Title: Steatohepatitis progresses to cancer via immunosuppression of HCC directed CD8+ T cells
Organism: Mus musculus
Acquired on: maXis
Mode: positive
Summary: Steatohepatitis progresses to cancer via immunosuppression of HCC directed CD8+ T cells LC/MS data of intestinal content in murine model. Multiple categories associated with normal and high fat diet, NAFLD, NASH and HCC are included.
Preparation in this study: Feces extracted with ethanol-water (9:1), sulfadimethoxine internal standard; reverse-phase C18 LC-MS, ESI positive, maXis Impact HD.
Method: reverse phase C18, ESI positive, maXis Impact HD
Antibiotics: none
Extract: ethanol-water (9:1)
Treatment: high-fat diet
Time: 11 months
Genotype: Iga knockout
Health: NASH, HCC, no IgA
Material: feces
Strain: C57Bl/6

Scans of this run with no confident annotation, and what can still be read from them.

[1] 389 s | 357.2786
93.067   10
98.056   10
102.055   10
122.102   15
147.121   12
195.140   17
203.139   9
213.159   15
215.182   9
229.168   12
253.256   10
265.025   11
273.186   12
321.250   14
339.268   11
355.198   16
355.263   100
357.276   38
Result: Ion formula probably C24H37O2+. Possibly formed in the source.

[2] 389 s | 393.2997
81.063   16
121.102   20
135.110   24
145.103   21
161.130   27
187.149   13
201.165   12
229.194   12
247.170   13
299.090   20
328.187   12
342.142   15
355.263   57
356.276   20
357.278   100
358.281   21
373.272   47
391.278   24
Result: Tentatively ChenoDeoxyCholic acid, CC(CCC(=O)O)C1CCC2C3C(O)CC4CC(O)CCC4(C)C3CCC12C or a related isomer (C24H40O4, [M+H]+).

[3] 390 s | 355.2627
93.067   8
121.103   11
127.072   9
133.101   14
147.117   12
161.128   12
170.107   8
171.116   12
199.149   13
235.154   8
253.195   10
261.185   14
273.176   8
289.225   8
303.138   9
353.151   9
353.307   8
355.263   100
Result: Ion formula probably C24H35O2+. Possibly formed in the source.

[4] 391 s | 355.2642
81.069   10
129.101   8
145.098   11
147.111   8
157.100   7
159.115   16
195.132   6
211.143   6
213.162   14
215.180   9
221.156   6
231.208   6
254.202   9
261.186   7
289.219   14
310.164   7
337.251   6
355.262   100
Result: Low-mass fragments fit 157.100 C12H13+, 147.111 C6H15N2O2+, 81.069 C6H9+.

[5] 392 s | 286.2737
83.083   4
111.114   3
135.115   4
162.048   3
170.078   3
193.047   3
197.188   5 C13H25O+ loss of C4H11NO
228.128   2
235.137   3
238.254   7
239.257   6
250.087   2
250.260   10
251.254   3
267.782   3
268.262   100 C17H34NO+ loss of H2O
269.266   27
286.274   9 C17H36NO2+ (precursor)
Result: C17H36NO2+; most likely C17H35NO2 as [M+H]+. No structure assigned. A better scan would help confirm this. Confidence 0.81.

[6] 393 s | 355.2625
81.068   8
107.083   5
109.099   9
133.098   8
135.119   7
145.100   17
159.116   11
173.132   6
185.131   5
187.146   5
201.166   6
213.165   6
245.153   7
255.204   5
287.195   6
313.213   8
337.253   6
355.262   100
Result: Ion formula C24H35O2+; adduct and structure open.

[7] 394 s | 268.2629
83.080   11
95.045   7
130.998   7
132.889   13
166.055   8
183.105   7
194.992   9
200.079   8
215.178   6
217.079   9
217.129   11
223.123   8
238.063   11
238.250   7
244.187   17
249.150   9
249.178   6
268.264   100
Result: Losses from the precursor: CH2O to 238.250.

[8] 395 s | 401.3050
95.083   10
119.081   10
121.098   14
129.090   18 C7H13O2+
133.098   12
135.113   16
145.100   13 C11H13+
147.117   10
161.130   18
185.132   10 C14H17+
213.165   17
241.192   10 C18H25+ loss of C8H16O3
319.247   15
337.252   24 C24H33O+ loss of C2H8O2
355.259   21 C24H35O2+ loss of C2H6O
383.293   100 C26H39O2+ loss of H2O
384.293   15
401.305   60 C26H41O3+ (precursor)
Result: Ion formula C26H41O3+; adduct and structure open. A better scan would help confirm this. Confidence 0.96.

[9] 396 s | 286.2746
89.058   7
134.987   7
145.104   8
169.048   5
205.086   7
216.924   8
226.253   6 C15H32N+ loss of C2H4O2
228.111   7
232.113   9
238.251   13 C16H32N+ loss of CH4O2
257.129   8
257.244   8
268.262   100 C17H34NO+ loss of H2O
269.265   17
270.279   16
275.213   9
277.166   6
280.233   7
Result: C17H36NO2+; most likely C17H35NO2 as [M+H]+. No structure assigned. Confidence 0.84.

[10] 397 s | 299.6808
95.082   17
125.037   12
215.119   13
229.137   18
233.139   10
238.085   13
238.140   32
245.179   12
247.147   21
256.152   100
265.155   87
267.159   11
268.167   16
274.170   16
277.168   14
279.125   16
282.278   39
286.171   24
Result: Unassigned.

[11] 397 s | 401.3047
81.066   7
133.098   13
135.115   12
147.115   10 C11H15+
157.099   7 C12H13+
159.115   25 C12H15+
161.130   15
175.149   11
177.131   9
199.148   8 C15H19+
213.163   11 C16H21+ loss of C10H20O3
224.169   8
337.250   36 C24H33O+ loss of C2H8O2
355.259   19 C24H35O2+ loss of C2H6O
371.294   9 C25H39O2+ loss of CH2O
383.294   100 C26H39O2+ loss of H2O
384.297   27
401.304   92 C26H41O3+ (precursor)
Result: Tentatively CCOC(=O)CCC(C)C1CCC2C3C(O)C(O)C4CC(O)CCC4(C)C3CCC12C or a related isomer (C26H44O5, [M+H-2H2O]+). Confidence 0.51.
Candidates for C26H44O5 [M+H-2H2O]+, with the chance of each: 40% CCOC(=O)CCC(C)C1CCC2C3C(O)C(O)C4CC(O)CCC4(C)C3CCC12C | 60% something else

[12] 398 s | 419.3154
129.090   14 C7H13O2+
145.100   8 C11H13+
147.114   9
149.133   8
159.116   9 C12H15+
161.131   24 C12H17+
173.133   9
177.125   15 C12H17O+
213.160   6
215.179   8 C16H23+
221.148   7
337.250   34 C24H33O+ loss of C2H10O3
355.264   15
371.292   6 C25H39O2+ loss of CH4O2
383.295   100
384.297   16
401.301   62 C26H41O3+ loss of H2O
402.306   16
Result: Ion formula C26H43O4+; adduct and structure open. A better scan would help confirm this. Confidence 0.95.

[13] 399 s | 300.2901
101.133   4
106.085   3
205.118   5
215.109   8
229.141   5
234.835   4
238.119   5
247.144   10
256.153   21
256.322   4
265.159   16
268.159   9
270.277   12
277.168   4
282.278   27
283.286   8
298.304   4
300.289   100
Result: Ion formula C18H38NO2+; adduct and structure open.

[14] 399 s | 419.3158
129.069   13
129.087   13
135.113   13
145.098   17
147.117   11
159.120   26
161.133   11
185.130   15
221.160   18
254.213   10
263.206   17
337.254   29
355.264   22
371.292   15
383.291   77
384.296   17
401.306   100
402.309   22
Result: Ion formula C26H43O4+; adduct and structure open.

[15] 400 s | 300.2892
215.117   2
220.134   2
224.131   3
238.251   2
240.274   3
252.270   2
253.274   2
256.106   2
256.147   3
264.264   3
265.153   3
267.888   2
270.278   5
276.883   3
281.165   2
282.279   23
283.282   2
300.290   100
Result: Ion formula C18H38NO2+; adduct and structure open.

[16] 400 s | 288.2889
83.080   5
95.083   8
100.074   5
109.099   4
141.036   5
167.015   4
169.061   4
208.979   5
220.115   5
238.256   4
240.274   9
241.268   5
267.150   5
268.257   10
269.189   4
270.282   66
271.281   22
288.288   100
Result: Ion formula probably C17H38NO2+.

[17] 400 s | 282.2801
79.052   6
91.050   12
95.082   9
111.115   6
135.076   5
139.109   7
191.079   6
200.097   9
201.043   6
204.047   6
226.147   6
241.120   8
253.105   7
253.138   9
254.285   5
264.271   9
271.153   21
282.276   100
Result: Ion formula probably C18H36NO+. A better scan would help confirm this.

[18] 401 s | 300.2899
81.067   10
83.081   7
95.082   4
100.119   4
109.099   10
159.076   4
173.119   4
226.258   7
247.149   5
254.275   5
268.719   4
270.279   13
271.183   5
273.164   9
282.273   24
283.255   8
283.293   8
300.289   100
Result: Ion formula C18H38NO2+; adduct and structure open.

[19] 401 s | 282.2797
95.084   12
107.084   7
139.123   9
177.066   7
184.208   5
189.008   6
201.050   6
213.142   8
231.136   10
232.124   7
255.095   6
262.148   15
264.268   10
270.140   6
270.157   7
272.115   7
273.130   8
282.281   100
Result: Losses from the precursor: H2O to 264.268.

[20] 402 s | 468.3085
86.093   4
104.105   25
105.106   3
124.998   10
161.098   2
166.059   2
184.072   88 C5H15NO4P+
185.077   4
257.229   2
285.242   9 C17H33O3+ loss of C5H14NO4P
390.984   2
415.319   2
431.282   2
449.262   2
450.300   5
451.301   2
466.225   3
468.309   100 C22H47NO7P+ (precursor)
Result: Ion formula C22H47NO7P+; adduct and structure open. A better scan would help confirm this. Confidence 0.97.

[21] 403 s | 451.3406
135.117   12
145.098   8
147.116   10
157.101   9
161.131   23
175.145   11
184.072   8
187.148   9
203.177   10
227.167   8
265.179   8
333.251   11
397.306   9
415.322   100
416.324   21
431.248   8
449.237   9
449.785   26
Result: Ion formula probably C27H47O5+.

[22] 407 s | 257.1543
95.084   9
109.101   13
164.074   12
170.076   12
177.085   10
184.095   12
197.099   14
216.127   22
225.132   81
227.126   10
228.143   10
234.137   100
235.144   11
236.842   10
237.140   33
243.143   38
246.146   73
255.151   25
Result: Low-mass fragments fit 109.101 C8H13+.

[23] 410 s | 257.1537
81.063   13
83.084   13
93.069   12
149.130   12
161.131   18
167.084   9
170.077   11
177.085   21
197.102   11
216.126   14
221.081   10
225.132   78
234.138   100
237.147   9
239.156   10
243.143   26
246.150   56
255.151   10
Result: Low-mass fragments fit 161.131 C12H17+, 93.069 C7H9+, 83.084 C6H11+.

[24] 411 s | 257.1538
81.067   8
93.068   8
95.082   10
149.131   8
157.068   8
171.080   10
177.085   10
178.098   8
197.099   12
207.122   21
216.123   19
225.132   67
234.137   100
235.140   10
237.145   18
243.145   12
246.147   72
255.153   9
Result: Low-mass fragments fit 149.131 C11H17+, 93.068 C7H9+.

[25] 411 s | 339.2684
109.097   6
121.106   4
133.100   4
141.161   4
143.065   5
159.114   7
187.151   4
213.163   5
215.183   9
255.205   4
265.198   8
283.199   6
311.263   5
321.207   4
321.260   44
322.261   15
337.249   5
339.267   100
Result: Ion formula probably C24H35O+. A better scan would help confirm this.
